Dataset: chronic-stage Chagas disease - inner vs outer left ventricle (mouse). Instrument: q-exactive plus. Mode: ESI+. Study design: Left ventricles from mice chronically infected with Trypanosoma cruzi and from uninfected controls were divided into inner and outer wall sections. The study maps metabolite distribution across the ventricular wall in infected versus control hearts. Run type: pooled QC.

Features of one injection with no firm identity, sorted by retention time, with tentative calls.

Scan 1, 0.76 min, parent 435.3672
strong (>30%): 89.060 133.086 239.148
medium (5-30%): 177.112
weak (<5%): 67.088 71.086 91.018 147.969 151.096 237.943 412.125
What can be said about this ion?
[M+H]+ of C24H50O6; a weak lead is CCCCCCCCCCCCCCOCCOCCOCCOCCOCCO or something close to it. Class: Organooxygen compounds.
Possible structures for C24H50O6 [M+H]+ (probability): CCCCCCCCCCCCCCOCCOCCOCCOCCOCCO: 33%; CCCCCCCCCCCCC(C)OCCOCCOCCOCCOCCO (in silico): 3%; not listed: 64%
Peak assignments: m/z 151.096 C6H15O4+

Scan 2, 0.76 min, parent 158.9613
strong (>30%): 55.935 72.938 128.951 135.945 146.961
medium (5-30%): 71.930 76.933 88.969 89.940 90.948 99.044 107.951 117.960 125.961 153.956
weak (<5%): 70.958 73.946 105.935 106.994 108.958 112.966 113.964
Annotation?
Likely inorganic or metal-containing ion.

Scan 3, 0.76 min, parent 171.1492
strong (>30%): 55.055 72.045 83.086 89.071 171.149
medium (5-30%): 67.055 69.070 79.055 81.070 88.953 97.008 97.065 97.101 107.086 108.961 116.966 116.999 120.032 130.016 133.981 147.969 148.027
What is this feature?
Ion C9H19N2O+, likely [M+H]+ of C9H18N2O; structure open.
Possible structures for C9H18N2O [M+H]+ (probability): 3-Cyclohexyl-1,1-dimethylurea, CN(C)C(=O)NC1CCCCC1: 46%; not listed: 54%
Peak assignments: m/z 171.149 precursor; m/z 107.086 C8H11+ (loss of CH8N2O); m/z 97.101 C7H13+ (loss of C2H6N2O); m/z 97.065 C6H9O+ (loss of C3H10N2); m/z 89.071 C3H9N2O+ (loss of C6H10); m/z 83.086 C6H11+ (loss of C3H8N2O); m/z 81.070 C6H9+ (loss of C3H10N2O); m/z 79.055 C6H7+ (loss of C3H12N2O); m/z 72.045 C3H6NO+ (loss of C6H13N); m/z 69.070 C5H9+; m/z 67.055 C5H7+; m/z 55.055 C4H7+

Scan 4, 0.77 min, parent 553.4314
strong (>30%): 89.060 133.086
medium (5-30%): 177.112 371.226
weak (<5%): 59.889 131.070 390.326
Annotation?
Ion C29H61O9+, likely [M+H]+ of C29H60O9; structure open.
Possible structures for C29H60O9 [M+H]+ (probability): CCCCCCCCCCCC(C)OCCOCCOCCOCCOCCOCCOCCOCCO: 14%; CCCCCCCCCCCCCOCCOCCOCCOCCOCCOCCOCCOCCO: 11%; not listed: 75%
Peak assignments: m/z 89.060 C4H9O2+

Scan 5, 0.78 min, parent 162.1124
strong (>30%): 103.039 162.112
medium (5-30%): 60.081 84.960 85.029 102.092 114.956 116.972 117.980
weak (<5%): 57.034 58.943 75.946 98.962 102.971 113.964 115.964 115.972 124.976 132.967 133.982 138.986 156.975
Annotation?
Composition C7H16NO3+; not identified further. This scan alone may not settle the call.
Peak assignments: m/z 162.112 precursor; m/z 103.039 C4H7O3+ (loss of C3H9N); m/z 102.092 C5H12NO+ (loss of C2H4O2); m/z 85.029 C4H5O2+ (loss of C3H11NO); m/z 60.081 C3H10N+; m/z 57.034 C3H5O+

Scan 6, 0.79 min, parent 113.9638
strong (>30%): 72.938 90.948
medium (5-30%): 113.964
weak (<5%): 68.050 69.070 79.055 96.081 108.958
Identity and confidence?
Likely iron adduct ion: FeC2H4NO+.

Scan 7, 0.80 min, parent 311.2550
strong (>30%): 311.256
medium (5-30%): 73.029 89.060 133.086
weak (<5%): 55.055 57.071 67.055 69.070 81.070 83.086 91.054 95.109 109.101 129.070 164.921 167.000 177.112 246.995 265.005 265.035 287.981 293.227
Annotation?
Best ion formula, uncertain: C17H36NaO3+.
Peak assignments: m/z 311.256 precursor; m/z 109.101 C8H13+; m/z 83.086 C6H11+; m/z 81.070 C6H9+; m/z 73.029 C3H5O2+; m/z 69.070 C5H9+; m/z 67.055 C5H7+; m/z 57.071 C4H9+; m/z 55.055 C4H7+

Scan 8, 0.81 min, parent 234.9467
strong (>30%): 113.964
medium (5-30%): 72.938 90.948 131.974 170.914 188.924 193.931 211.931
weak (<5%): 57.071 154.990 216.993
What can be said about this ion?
Likely inorganic or metal-containing ion.

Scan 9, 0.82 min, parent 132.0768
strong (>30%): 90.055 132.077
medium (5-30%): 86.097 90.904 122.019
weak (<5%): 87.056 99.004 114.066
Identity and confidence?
Likely Creatine, CN(CC(=O)O)C(=N)N (C4H9N3O2, [M+H]+). Class: Carboxylic acids and derivatives.
Possible structures for C4H9N3O2 [M+H]+ (probability): Creatine, CN(CC(=O)O)C(=N)N: 87%; not listed: 13%
Peak assignments: m/z 132.077 precursor; m/z 90.055 C3H8NO2+ (loss of CH2N2); m/z 87.056 C3H7N2O+ (loss of CH3NO)

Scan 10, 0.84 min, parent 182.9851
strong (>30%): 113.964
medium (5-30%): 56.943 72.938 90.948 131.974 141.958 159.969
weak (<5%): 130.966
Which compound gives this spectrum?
Likely inorganic or metal-containing ion.

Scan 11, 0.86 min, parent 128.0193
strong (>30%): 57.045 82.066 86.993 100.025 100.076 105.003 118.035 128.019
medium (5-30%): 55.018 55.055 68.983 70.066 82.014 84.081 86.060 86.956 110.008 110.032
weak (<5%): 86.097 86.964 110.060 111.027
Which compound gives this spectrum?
Likely magnesium adduct ion: MgC3H6NO3+.

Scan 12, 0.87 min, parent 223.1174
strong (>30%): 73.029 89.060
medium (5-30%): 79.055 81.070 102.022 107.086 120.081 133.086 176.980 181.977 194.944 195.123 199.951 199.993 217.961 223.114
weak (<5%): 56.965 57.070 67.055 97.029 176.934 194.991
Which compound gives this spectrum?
Losses from the precursor: CO to 195.123. Tentative formulas, best first: C9H19O6+ (score 0.54, explains 51%). The first would be C9H18O6 as [M+H]+. If C9H19O6+: fragment formulas: 195.123 C8H19O5+, 107.086 C8H11+, 97.029 C5H5O2+, 89.060 C4H9O2+, 81.070 C6H9+, 79.055 C6H7+, 73.029 C3H5O2+, 67.055 C5H7+, 57.070 C4H9+.

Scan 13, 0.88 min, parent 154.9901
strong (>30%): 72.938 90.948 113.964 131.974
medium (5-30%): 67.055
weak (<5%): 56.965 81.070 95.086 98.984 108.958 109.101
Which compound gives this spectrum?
Likely inorganic or metal-containing ion.

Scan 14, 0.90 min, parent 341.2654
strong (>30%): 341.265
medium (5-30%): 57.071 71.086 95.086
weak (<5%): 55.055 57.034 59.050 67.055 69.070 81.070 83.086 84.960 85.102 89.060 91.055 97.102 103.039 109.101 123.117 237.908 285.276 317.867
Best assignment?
Fragments with one fitting formula: 109.101 C8H13+, 97.102 C7H13+, 95.086 C7H11+, 91.055 C7H7+, 89.060 C4H9O2+, 85.102 C6H13+, 83.086 C6H11+, 81.070 C6H9+, 71.086 C5H11+, 69.070 C5H9+, 67.055 C5H7+, 57.071 C4H9+, 57.034 C3H5O+, 55.055 C4H7+. Tentative formulas, best first: C18H38NaO4+ (score 0.09, explains 89%).

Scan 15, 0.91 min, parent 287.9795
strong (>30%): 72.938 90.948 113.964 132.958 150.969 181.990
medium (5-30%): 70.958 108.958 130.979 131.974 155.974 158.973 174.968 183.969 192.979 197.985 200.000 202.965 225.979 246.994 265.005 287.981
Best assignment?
Likely inorganic or metal-containing ion.

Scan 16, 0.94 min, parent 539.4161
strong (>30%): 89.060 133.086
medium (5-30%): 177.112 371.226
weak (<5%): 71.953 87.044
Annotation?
[M+H]+ of C28H58O9; a weak lead is Octaethylene glycol monododecyl ether, CCCCCCCCCCCCOCCOCCOCCOCCOCCOCCOCCOCCO or something close to it. Class: Organooxygen compounds.
Possible structures for C28H58O9 [M+H]+ (probability): Octaethylene glycol monododecyl ether, CCCCCCCCCCCCOCCOCCOCCOCCOCCOCCOCCOCCO: 46%; not listed: 54%
Peak assignments: m/z 89.060 C4H9O2+

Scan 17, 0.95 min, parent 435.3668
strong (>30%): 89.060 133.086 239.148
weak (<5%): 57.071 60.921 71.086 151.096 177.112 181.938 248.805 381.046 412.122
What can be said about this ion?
[M+H]+ of C24H50O6; a weak lead is CCCCCCCCCCCCCCOCCOCCOCCOCCOCCO or something close to it.
Possible structures for C24H50O6 [M+H]+ (probability): CCCCCCCCCCCCCCOCCOCCOCCOCCOCCO: 33%; CCCCCCCCCCCCC(C)OCCOCCOCCOCCOCCO (in silico): 3%; not listed: 64%
Peak assignments: m/z 239.148 C10H23O6+

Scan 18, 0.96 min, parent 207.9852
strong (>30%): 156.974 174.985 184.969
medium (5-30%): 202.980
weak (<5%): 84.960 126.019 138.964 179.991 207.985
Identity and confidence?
Likely inorganic or metal-containing ion.

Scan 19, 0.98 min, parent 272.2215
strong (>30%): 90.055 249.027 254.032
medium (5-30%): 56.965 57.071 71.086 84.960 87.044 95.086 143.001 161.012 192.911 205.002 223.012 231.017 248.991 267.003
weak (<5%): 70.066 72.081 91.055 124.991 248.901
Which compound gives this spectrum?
Tentatively the lipid FA 12:0 amide of alanine (C15H29NO3, [M+H]+). Much of the strong signal is not assigned to this ion.

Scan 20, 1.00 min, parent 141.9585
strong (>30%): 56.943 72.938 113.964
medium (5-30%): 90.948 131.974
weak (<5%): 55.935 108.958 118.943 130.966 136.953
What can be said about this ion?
Likely inorganic or metal-containing ion.

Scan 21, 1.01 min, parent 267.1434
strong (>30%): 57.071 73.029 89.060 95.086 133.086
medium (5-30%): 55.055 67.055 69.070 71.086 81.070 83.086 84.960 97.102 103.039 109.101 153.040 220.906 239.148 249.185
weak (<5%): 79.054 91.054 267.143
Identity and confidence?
Ion C11H23O7+, likely [M+H]+ of C11H22O7; structure open. Class: Carboxylic acids and derivatives.
Possible structures for C11H22O7 [M+H]+ (probability): O=COCCOCCOCCOCCOCCO (in silico): 20%; not listed: 80%
Peak assignments: m/z 267.143 precursor; m/z 153.040 C4H9O6+; m/z 109.101 C8H13+; m/z 103.039 C4H7O3+; m/z 97.102 C7H13+; m/z 95.086 C7H11+; m/z 91.054 C7H7+; m/z 89.060 C4H9O2+; m/z 83.086 C6H11+; m/z 81.070 C6H9+; m/z 79.054 C6H7+; m/z 73.029 C3H5O2+; m/z 71.086 C5H11+; m/z 69.070 C5H9+; m/z 67.055 C5H7+; m/z 57.071 C4H9+; m/z 55.055 C4H7+

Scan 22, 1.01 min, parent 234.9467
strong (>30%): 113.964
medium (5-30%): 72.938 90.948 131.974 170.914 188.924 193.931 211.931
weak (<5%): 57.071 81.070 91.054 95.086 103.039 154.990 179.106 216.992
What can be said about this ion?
Likely inorganic or metal-containing ion.
